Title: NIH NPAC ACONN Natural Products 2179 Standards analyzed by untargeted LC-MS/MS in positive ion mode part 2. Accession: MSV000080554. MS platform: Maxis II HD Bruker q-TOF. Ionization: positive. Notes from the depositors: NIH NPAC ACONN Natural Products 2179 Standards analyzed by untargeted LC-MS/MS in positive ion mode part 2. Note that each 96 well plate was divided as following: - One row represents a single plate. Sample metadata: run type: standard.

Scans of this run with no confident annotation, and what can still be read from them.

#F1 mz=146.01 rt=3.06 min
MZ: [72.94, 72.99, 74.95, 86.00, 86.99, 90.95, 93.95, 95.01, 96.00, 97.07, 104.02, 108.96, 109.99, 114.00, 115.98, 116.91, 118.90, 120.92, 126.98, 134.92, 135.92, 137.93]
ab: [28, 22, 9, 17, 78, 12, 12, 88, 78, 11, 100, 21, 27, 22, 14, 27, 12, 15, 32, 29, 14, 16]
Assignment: Likely inorganic or metal-containing ion. A better scan would help confirm this.

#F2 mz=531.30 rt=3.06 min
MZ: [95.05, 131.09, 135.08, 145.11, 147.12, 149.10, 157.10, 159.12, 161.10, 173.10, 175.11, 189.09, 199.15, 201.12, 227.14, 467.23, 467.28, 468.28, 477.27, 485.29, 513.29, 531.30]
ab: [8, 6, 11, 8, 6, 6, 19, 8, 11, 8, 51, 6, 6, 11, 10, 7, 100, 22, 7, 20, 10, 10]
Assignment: Best ion formula, uncertain: C30H43O8+.

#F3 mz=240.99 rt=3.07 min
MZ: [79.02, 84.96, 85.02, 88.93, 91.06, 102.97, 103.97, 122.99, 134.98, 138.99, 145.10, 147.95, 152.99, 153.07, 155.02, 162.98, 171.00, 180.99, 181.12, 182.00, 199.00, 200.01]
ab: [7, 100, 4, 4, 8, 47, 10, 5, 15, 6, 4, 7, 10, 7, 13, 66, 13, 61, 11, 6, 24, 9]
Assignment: Likely inorganic or metal-containing ion.

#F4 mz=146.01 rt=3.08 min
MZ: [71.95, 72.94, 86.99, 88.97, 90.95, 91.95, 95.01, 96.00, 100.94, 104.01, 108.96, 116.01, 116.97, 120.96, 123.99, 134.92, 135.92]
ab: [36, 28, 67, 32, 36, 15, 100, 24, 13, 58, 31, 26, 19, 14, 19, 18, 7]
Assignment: Likely inorganic or metal-containing ion. A better scan would help confirm this.

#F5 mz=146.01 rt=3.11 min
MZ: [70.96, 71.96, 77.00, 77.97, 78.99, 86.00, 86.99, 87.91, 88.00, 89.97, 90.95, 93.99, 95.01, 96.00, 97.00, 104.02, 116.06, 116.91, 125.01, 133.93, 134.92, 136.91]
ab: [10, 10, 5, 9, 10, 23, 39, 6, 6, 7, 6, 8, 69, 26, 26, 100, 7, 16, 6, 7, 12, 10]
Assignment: Likely inorganic or metal-containing ion. A better scan would help confirm this.

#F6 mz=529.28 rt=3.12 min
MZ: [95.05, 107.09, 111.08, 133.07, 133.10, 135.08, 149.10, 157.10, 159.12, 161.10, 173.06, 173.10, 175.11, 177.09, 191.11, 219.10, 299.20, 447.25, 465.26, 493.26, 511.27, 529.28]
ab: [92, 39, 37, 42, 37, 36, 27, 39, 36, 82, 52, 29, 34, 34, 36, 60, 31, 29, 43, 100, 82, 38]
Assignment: Best ion formula, uncertain: C30H41O8+.
Chance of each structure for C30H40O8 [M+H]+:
  CC1CC2(O)CC(C)C3C2C(=O)C2(C)C4=C(C(=O)C(O)C32C)C2(C)CCC(=O)C(C)(COC1=O)C2CC4O 0.10
  something else 0.90

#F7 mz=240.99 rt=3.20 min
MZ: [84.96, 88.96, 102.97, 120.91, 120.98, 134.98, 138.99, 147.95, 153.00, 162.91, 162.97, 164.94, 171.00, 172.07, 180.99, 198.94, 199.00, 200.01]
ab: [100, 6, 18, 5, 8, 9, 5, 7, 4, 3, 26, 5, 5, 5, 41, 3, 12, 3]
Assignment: Likely inorganic or metal-containing ion.

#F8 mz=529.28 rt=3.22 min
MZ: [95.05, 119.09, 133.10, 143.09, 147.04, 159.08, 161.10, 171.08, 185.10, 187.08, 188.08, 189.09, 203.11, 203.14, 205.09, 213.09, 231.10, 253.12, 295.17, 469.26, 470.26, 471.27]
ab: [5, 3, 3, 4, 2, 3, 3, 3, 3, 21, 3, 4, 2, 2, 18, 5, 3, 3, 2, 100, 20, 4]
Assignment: Ion C28H42NaO8+, likely [M+Na]+ of C28H42O8; structure open.

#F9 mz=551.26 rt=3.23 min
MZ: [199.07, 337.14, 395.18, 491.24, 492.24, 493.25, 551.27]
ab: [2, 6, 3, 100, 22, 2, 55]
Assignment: Best ion formula, uncertain: C30H40NaO8+. Likely class: Steroids and steroid derivatives.

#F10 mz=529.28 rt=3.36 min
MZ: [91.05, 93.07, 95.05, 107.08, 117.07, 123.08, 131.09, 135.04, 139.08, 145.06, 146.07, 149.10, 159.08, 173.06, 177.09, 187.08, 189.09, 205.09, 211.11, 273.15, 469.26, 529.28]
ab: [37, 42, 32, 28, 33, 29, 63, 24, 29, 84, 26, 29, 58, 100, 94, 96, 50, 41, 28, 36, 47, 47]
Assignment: Ion C28H42NaO8+, likely [M+Na]+ of C28H42O8; structure open. A better scan would help confirm this.

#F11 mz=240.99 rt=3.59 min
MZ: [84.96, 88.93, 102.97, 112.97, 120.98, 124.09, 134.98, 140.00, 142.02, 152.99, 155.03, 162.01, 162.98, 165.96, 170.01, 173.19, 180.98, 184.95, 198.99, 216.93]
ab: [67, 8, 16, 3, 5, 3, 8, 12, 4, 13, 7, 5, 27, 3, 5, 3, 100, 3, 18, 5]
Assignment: Likely inorganic or metal-containing ion.

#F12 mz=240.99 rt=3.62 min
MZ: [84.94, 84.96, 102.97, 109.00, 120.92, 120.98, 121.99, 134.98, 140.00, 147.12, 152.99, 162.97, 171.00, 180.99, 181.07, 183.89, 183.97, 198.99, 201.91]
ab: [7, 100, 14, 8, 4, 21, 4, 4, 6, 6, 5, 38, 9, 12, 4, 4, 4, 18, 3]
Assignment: Likely inorganic or metal-containing ion.

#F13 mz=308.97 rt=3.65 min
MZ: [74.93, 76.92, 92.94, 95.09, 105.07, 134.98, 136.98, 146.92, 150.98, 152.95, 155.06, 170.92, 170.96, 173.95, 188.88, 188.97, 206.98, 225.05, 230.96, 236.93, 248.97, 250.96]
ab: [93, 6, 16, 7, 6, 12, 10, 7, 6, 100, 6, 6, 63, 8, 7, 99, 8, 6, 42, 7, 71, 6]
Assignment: Likely inorganic or metal-containing ion.

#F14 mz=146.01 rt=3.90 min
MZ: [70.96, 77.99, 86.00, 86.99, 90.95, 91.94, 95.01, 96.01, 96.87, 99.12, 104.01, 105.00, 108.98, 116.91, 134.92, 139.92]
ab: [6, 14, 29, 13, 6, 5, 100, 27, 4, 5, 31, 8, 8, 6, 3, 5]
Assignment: Likely inorganic or metal-containing ion. A better scan would help confirm this.

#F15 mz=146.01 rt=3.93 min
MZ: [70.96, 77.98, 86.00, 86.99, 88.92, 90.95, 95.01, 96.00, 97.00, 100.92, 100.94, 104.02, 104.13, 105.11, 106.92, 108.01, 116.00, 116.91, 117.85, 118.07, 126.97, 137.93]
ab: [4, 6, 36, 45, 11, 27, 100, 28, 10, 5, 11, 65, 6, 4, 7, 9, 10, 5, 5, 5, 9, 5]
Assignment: Likely inorganic or metal-containing ion. A better scan would help confirm this.

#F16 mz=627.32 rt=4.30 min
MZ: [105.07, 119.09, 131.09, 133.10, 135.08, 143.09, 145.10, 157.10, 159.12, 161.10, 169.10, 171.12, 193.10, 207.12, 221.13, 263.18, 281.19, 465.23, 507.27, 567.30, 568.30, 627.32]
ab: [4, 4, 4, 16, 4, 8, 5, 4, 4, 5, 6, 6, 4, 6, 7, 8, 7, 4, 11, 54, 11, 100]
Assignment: Tentatively C=C1C(OC(C)=O)CCC2(C)C(OC(C)=O)C(OC(C)=O)C3=C(C)CC(OC(=O)C(C)CC)C(C(OC(C)=O)C12)C3(C)C (C33H48O10, [M+Na]+). Likely class: Prenol lipids.
Chance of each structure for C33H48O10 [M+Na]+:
  C=C1C(OC(C)=O)CCC2(C)C(OC(C)=O)C(OC(C)=O)C3=C(C)CC(OC(=O)C(C)CC)C(C(OC(C)=O)C12)C3(C)C 0.55
  something else 0.45

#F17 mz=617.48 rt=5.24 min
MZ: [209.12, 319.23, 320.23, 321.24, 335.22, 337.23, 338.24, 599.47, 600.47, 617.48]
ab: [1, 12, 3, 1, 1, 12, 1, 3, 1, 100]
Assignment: Best ion formula, uncertain: C36H66NaO6+.

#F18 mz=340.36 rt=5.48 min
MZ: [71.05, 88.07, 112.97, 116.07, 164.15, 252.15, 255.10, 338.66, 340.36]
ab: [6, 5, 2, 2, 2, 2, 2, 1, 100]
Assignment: Best ion formula, uncertain: C22H46NO+. A better scan would help confirm this.

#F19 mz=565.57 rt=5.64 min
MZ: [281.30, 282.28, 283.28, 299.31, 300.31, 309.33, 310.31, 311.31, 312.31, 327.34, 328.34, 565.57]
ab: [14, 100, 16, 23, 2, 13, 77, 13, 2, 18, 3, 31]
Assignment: Tentatively N-[2-(hexadecanoylamino)ethyl]octadecanamide, CCCCCCCCCCCCCCCCCC(=O)NCCNC(=O)CCCCCCCCCCCCCCC or a related isomer (C36H72N2O2, [M+H]+). A better scan would help confirm this.
Chance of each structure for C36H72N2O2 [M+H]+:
  N-[2-(hexadecanoylamino)ethyl]octadecanamide, CCCCCCCCCCCCCCCCCC(=O)NCCNC(=O)CCCCCCCCCCCCCCC 0.55
  something else 0.45

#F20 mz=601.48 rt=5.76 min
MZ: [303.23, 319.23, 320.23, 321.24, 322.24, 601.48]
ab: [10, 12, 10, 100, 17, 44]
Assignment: Ion C36H66NaO5+, likely [M+Na]+ of C36H66O5; structure open.
Chance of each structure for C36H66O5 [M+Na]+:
  CCCCCCC(O)CC=CCCCCCCCC(=O)OC(=O)CCCCCCCC=CCC(O)CCCCCC 0.07
  12-[(12R)-12-hydroxyoctadec-9-enoyl]oxyoctadec-2-enoic acid, CCCCCCC(O)CC=CCCCCCCCC(=O)OC(CCCCCC)CCCCCCCCC=CC(=O)O 0.06
  something else 0.87

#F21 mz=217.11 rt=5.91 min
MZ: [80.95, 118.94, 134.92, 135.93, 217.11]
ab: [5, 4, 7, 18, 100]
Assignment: Likely inorganic or metal-containing ion. A better scan would help confirm this.

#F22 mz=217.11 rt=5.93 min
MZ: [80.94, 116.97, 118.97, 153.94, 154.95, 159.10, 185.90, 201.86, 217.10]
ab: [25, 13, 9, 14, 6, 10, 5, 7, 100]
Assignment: Likely inorganic or metal-containing ion. A better scan would help confirm this.
